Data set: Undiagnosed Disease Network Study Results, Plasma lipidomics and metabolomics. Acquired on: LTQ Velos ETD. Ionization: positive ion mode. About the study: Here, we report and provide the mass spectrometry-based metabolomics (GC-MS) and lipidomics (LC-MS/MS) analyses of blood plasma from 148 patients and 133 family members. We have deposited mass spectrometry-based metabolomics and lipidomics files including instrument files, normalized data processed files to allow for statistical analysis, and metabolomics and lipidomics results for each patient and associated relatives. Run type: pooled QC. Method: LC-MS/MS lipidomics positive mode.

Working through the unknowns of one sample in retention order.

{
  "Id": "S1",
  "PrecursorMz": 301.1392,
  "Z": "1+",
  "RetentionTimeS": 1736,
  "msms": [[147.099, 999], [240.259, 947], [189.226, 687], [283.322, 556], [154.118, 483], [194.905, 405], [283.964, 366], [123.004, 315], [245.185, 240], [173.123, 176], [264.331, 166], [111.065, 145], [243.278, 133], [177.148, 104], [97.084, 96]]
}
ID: Tentative composition C16H22NaO4+. This scan alone may not settle the call.

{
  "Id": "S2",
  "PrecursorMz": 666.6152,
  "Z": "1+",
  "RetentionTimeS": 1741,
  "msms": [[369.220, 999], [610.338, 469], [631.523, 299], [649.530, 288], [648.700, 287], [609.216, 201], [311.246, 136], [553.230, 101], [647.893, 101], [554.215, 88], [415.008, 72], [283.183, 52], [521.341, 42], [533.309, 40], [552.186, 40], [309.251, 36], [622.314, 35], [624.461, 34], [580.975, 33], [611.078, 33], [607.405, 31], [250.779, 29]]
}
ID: Tentative composition C45H80NO2+. This scan alone may not settle the call. Some main peaks are unassigned, so the spectrum may be mixed.

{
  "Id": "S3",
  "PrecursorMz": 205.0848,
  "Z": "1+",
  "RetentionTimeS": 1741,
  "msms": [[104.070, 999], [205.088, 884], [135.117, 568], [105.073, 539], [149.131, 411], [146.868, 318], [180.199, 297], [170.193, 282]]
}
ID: The ion is C12H13O3+. This scan alone may not settle the call.

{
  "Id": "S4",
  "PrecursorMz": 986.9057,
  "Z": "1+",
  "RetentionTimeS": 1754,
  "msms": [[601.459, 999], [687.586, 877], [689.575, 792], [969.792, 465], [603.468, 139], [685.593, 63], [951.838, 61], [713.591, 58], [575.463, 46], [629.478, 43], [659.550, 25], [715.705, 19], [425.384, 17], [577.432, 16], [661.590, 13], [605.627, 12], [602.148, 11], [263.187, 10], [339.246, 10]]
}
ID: Tentative composition C63H120NO6+.

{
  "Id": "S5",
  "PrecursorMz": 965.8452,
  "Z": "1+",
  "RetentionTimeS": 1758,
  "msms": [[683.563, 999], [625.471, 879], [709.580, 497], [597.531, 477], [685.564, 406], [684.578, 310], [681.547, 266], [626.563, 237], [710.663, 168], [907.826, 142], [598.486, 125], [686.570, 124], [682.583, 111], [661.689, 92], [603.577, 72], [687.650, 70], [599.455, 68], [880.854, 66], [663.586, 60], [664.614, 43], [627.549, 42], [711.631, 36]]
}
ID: The ion is C61H114NaO6+. This scan alone may not settle the call.

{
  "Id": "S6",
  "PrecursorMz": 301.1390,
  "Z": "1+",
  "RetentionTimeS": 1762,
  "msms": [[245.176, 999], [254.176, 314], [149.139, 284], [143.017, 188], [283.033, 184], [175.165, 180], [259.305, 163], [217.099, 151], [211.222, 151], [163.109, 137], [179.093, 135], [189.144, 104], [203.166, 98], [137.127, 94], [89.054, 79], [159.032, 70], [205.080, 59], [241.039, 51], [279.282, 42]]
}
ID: Tentative composition C16H22NaO4+. This scan alone may not settle the call.

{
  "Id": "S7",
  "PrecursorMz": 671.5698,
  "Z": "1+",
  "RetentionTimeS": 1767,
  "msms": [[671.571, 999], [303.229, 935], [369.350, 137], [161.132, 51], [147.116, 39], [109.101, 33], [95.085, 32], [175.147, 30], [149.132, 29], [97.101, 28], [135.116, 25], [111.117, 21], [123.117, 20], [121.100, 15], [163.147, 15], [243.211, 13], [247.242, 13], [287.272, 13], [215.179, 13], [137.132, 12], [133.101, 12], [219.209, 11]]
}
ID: Tentatively the lipid CE 18:2 (C45H76O2, [M+Na]+). Estimated probability 0.58.

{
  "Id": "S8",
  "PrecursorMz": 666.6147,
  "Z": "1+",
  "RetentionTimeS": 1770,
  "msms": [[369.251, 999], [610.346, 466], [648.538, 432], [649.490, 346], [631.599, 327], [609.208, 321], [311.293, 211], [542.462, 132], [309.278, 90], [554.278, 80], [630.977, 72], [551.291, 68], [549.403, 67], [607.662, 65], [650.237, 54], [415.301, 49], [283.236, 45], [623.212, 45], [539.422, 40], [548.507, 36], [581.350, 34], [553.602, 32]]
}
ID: Tentative composition C45H80NO2+. This scan alone may not settle the call. Some main peaks are unassigned, so the spectrum may be mixed.

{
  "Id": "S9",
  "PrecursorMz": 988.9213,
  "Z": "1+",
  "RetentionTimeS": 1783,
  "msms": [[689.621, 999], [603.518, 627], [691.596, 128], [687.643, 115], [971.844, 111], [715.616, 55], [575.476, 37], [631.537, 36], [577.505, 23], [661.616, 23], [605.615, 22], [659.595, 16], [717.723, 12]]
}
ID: The ion is C63H122NO6+. This scan alone may not settle the call. Some main peaks are unassigned, so the spectrum may be mixed.

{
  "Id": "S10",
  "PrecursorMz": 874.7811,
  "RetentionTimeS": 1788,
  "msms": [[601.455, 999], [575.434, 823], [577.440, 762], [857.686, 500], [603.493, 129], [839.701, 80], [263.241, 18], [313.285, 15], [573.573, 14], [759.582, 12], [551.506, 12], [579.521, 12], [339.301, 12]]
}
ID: Tentative composition C55H104NO6+. This scan alone may not settle the call. Some main peaks are unassigned, so the spectrum may be mixed.

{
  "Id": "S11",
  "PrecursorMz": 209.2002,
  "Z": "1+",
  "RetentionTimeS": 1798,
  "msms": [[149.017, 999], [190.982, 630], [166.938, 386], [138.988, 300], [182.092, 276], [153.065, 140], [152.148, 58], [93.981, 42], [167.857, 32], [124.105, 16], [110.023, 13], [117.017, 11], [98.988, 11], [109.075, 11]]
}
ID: The ion is C13H25N2+. This scan alone may not settle the call. Some main peaks are unassigned, so the spectrum may be mixed.

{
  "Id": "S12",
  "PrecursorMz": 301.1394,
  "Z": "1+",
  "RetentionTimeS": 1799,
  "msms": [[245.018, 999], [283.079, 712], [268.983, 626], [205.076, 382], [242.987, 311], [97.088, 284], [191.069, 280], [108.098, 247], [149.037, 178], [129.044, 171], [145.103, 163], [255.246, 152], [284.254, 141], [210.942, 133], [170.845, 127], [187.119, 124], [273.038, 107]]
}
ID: Tentative composition C16H22NaO4+. This scan alone may not settle the call.

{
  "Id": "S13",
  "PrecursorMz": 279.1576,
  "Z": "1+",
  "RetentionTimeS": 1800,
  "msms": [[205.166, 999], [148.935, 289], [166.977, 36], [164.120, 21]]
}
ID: The ion is C16H23O4+. This scan alone may not settle the call. Some main peaks are unassigned, so the spectrum may be mixed.

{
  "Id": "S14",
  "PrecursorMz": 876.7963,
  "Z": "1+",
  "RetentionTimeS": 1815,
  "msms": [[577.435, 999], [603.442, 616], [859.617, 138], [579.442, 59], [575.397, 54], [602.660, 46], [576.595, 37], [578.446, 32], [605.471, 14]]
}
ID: Tentative composition C55H106NO6+. This scan alone may not settle the call. Some main peaks are unassigned, so the spectrum may be mixed.

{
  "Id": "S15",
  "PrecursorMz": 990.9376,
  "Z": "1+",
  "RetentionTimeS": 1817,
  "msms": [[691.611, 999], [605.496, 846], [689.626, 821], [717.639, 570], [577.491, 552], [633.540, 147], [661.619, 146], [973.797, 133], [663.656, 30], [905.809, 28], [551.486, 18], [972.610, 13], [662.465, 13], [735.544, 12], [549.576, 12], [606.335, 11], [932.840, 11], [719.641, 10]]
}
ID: Tentative composition C63H124NO6+. Some main peaks are unassigned, so the spectrum may be mixed.

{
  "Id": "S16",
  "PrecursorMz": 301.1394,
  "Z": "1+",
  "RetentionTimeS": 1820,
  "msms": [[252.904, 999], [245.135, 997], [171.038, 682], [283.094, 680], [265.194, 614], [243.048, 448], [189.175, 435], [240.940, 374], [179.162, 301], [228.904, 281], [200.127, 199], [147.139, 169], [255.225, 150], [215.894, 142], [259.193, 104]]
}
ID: Tentative composition C16H22NaO4+. This scan alone may not settle the call.

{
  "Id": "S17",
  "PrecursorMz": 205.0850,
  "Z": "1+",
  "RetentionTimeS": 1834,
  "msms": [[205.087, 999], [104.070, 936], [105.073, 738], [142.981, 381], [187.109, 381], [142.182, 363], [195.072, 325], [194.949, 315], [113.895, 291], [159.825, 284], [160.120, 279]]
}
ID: Tentative composition C12H13O3+. This scan alone may not settle the call.

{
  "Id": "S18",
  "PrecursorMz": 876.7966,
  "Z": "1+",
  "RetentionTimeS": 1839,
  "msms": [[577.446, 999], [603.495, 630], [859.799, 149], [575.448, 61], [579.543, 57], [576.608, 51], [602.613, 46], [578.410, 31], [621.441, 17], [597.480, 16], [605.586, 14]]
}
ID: The ion is C55H106NO6+. This scan alone may not settle the call. Some main peaks are unassigned, so the spectrum may be mixed.

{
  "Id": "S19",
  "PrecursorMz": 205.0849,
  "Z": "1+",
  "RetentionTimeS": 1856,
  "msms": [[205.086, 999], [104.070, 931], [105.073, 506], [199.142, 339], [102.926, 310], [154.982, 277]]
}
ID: Tentative composition C12H13O3+. This scan alone may not settle the call.

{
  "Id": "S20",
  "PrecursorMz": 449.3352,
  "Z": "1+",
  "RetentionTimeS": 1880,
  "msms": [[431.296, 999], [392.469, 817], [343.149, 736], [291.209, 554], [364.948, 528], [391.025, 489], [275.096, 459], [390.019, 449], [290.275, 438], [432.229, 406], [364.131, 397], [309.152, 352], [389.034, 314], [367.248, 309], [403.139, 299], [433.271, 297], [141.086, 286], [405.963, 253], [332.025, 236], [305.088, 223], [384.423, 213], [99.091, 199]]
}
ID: Tentative composition C26H45N2O4+. This scan alone may not settle the call. Some main peaks are unassigned, so the spectrum may be mixed.

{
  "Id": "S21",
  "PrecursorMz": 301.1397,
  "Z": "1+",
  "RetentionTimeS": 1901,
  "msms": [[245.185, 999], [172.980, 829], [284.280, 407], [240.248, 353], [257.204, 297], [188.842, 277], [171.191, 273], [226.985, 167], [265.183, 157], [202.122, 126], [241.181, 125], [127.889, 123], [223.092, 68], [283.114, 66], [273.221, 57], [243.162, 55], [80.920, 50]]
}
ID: Tentative composition C16H22NaO4+. This scan alone may not settle the call.

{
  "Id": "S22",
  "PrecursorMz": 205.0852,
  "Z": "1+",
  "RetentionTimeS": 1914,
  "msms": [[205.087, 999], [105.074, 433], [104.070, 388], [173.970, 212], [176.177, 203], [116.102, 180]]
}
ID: Tentative composition C12H13O3+. This scan alone may not settle the call.
